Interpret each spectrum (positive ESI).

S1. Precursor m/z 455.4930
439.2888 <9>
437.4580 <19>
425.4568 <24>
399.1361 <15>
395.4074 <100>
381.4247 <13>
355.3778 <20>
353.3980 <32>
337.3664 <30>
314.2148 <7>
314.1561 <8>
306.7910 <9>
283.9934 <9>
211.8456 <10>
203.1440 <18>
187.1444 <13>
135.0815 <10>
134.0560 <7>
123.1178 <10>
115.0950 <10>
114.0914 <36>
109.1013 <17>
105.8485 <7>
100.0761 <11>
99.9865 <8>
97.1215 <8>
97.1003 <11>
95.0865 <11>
Fragments with one fitting formula: 123.1178 C9H15+, 109.1013 C8H13+, 97.1003 C7H13+, 95.0865 C7H11+. Retention 3235 s.

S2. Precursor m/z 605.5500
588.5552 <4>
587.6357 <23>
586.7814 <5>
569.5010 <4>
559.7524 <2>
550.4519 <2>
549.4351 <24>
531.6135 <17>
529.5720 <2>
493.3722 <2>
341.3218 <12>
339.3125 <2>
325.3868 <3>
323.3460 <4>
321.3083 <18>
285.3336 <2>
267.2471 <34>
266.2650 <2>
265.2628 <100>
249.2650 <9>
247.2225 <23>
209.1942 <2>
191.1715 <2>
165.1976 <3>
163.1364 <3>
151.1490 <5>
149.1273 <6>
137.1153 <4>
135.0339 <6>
Composition C39H73O4+; not identified further. This scan alone may not settle the call. Retention 3241 s.

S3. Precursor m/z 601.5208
601.5178 <99> <C39H69O4+ precursor>
265.2530 <28> <C18H33O+>
263.2371 <21> <C18H31O+>
247.2421 <11> <C18H31+>
245.2266 <6> <C18H29+>
189.1644 <5> <C14H21+>
177.1639 <6> <C13H21+>
175.1483 <10> <C13H19+>
165.1640 <8> <C12H21+>
163.1483 <16> <C12H19+>
161.1326 <11> <C12H17+>
153.1276 <9> <C10H17O+>
151.1485 <10> <C11H19+>
149.1328 <26> <C11H17+>
147.1171 <10> <C11H15+>
139.1120 <5> <C9H15O+>
137.1326 <19> <C10H17+>
135.1171 <49> <C10H15+>
133.1014 <15> <C10H13+>
125.1328 <4>
125.0964 <5> <C8H13O+>
123.1171 <43> <C9H15+>
121.1014 <53> <C9H13+>
119.0860 <10> <C9H11+>
113.0964 <4> <C7H13O+>
111.1171 <18> <C8H15+>
111.0807 <5> <C7H11O+>
109.1014 <69> <C8H13+>
107.0858 <26> <C8H11+>
105.0701 <6> <C8H9+>
99.0808 <4>
97.1014 <36> <C7H13+>
97.0651 <5> <C6H9O+>
95.0858 <100> <C7H11+>
93.0701 <28> <C7H9+>
91.0546 <8> <C7H7+>
Likely formula C39H70O5 ([M+H-H2O]+, ion C39H69O4+). Retention 3275 s.

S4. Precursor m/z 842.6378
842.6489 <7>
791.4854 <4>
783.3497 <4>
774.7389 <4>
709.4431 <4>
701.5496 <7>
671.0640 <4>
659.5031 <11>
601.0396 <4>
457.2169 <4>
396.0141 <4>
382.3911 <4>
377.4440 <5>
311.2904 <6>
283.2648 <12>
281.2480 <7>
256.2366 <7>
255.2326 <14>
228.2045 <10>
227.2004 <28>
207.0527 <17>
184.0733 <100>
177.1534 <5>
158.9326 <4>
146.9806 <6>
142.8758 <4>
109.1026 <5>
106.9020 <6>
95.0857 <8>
Fragments with one fitting formula: 109.1026 C8H13+, 95.0857 C7H11+. Retention 3288 s.

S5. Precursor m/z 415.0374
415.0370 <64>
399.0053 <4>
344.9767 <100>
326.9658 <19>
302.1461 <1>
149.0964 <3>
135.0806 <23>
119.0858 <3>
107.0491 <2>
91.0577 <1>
Reads as inorganic or metal-containing ion. This scan alone may not settle the call. Retention 3291 s.

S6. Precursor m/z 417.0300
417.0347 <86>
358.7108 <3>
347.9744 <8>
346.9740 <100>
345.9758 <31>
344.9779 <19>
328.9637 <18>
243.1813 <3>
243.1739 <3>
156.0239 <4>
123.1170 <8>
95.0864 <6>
Reads as inorganic or metal-containing ion. Retention 3303 s.

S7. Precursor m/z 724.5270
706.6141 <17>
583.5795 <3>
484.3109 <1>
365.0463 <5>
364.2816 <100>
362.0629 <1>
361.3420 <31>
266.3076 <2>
Ion formula probably C41H75NO7P+. This scan alone may not settle the call. Retention 3314 s.

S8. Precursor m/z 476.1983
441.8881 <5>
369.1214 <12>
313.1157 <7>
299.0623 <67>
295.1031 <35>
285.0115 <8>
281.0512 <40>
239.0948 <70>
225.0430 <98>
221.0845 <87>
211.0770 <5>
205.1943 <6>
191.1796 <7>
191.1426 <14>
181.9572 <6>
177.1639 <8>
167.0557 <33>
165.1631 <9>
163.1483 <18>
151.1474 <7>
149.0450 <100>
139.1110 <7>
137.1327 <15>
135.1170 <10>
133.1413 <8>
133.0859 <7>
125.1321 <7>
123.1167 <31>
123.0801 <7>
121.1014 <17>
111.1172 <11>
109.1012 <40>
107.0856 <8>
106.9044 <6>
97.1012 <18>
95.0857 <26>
Fragments with one fitting formula: 137.1327 C10H17+, 135.1170 C10H15+, 125.1321 C9H17+, 121.1014 C9H13+, 111.1172 C8H15+, 107.0856 C8H11+, 97.1012 C7H13+, 95.0857 C7H11+. Retention 3315 s.

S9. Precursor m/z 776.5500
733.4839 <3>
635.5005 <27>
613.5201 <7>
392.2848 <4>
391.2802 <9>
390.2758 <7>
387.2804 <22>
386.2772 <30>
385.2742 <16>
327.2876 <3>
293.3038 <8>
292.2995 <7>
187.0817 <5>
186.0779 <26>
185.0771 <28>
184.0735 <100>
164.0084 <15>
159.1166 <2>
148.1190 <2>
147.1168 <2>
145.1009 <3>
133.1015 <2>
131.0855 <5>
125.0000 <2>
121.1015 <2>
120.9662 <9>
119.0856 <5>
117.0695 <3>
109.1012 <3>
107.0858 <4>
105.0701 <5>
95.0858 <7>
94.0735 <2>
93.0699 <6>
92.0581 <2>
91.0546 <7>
Ion formula probably C45H77NO7P+. The selected precursor is its M+2 isotope peak. Retention 3318 s.

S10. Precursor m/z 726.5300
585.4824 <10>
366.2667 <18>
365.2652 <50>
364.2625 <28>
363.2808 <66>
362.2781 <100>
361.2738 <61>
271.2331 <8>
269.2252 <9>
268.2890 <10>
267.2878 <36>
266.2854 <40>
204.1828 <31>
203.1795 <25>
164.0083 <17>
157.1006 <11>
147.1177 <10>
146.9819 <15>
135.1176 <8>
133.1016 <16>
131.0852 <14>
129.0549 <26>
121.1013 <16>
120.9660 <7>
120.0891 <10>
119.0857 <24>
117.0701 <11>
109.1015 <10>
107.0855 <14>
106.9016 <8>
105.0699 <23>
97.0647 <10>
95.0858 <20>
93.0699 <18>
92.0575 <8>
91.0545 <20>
Fragments with one fitting formula: 147.1177 C11H15+, 135.1176 C10H15+, 133.1016 C10H13+, 121.1013 C9H13+, 119.0857 C9H11+, 117.0701 C9H9+, 109.1015 C8H13+, 95.0858 C7H11+, 91.0545 C7H7+. Possible markers: 91.0545 (benzyl or tropylium). Retention 3325 s.

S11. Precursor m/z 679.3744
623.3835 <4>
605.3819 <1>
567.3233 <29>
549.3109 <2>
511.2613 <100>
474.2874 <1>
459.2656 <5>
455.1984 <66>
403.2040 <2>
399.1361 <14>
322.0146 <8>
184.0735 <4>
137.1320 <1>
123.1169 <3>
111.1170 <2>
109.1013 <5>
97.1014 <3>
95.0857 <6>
Fragments with one fitting formula: 109.1013 C8H13+, 95.0857 C7H11+. Retention 3326 s.

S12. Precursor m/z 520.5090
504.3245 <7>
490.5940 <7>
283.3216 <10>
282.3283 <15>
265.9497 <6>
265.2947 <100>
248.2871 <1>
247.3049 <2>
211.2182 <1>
Composition C34H66NO2+; not identified further. This scan alone may not settle the call. Much of the strong signal is not assigned to this ion. Retention 3347 s.

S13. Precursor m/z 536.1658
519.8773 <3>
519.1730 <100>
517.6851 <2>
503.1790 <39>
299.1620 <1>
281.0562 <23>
Reads as siloxane background ion. This scan alone may not settle the call. Retention 3349 s.

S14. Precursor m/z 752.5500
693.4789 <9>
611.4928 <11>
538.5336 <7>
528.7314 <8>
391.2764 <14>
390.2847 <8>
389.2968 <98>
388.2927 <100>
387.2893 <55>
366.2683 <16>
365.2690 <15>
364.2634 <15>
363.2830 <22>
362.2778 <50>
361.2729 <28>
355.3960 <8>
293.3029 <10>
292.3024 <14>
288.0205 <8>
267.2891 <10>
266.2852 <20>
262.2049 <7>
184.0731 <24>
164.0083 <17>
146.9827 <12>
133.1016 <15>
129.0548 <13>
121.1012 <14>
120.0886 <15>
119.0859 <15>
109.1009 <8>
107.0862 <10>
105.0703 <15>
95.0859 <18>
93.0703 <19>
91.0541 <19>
Fragments with one fitting formula: 133.1016 C10H13+, 119.0859 C9H11+, 107.0862 C8H11+, 105.0703 C8H9+, 95.0859 C7H11+, 93.0703 C7H9+. Retention 3351 s.

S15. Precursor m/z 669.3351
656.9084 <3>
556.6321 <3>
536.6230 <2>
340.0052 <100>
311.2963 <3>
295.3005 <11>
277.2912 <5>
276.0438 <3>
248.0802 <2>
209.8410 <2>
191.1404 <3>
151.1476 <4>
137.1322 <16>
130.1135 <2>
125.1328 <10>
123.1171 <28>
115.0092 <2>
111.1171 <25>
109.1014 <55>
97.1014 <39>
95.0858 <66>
Fragments with one fitting formula: 125.1328 C9H17+, 123.1171 C9H15+, 111.1171 C8H15+, 109.1014 C8H13+, 97.1014 C7H13+, 95.0858 C7H11+. Retention 3372 s.

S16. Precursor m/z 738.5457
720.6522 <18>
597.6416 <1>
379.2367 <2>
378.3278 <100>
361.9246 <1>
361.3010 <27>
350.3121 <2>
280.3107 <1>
Composition C42H77NO7P+; not identified further. Class: Glycerophospholipids. This scan alone may not settle the call. Retention 3389 s.

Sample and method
Source: Homo sapiens
Acquired on: LTQ Orbitrap Velos
Preparation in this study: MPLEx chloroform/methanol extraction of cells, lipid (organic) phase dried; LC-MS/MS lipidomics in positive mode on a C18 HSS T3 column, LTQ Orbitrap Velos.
Sample metadata: time: 12 h; treatment: icMERS-CoV infection; material: primary lung fibroblasts; method: lipidomics LC-MS/MS, HSST3 column, positive mode
Study: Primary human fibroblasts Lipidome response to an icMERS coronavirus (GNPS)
